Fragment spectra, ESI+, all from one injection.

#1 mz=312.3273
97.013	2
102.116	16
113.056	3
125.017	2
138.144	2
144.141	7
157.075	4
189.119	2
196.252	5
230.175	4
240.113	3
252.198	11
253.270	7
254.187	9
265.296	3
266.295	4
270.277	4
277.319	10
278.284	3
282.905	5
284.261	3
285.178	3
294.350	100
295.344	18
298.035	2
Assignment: Ion formula probably C20H42NO+. Another ion of the same compound would help confirm this. Some main peaks are unassigned, so the spectrum may be mixed. RT 28.9 min.

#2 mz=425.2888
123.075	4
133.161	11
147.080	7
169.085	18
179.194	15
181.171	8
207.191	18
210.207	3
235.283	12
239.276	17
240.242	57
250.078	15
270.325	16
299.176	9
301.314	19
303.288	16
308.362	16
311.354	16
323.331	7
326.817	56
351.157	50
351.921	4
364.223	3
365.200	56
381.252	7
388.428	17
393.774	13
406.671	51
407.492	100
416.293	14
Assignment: Ion formula probably C22H42NaO6+. Another ion of the same compound would help confirm this. Some main peaks are unassigned, so the spectrum may be mixed. RT 8.1 min.

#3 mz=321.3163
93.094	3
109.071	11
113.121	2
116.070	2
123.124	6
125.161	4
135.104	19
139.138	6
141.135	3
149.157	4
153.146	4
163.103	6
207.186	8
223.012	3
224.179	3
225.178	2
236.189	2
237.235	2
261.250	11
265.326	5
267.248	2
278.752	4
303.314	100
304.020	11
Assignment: Composition C22H41O+; not identified further. A better scan would help confirm this. Some main peaks are unassigned, so the spectrum may be mixed. RT 14.1 min.

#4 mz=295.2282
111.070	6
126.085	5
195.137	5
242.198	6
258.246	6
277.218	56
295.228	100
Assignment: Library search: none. Ranked ion formulas (unconfirmed): C18H31O3+ (38% of fragment height). Top candidate: [M+H]+ of C18H30O3. Mass differences fit H2O to 277.218. RT 3.1 min.

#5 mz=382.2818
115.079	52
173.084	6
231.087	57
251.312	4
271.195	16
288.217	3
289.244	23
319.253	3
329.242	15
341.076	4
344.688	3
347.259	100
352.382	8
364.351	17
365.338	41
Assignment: Composition C18H40NO7+; not identified further. A better scan would help confirm this. Some main peaks are unassigned, so the spectrum may be mixed. RT 3.0 min.

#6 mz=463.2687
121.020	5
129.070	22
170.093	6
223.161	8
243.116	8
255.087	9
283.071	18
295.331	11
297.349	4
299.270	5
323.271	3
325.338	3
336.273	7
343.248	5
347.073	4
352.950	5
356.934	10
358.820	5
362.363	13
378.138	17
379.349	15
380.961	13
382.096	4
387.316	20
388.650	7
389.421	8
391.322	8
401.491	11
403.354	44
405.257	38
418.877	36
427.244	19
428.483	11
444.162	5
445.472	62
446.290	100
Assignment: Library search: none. Formula: undetermined. Low-mass fragments fit 170.093 C7H12N3O2+, 129.070 C10H9+. RT 4.0 min.

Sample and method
Organism or sample type: Homo sapiens
MS platform: LTQ Orbitrap Velos
Study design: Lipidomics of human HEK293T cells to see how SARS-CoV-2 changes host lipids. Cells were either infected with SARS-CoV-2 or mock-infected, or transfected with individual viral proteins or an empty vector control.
Strain: HEK293T
Material: cells
Treatment: viral protein NSP9 plasmid
Time: 48 h
Project: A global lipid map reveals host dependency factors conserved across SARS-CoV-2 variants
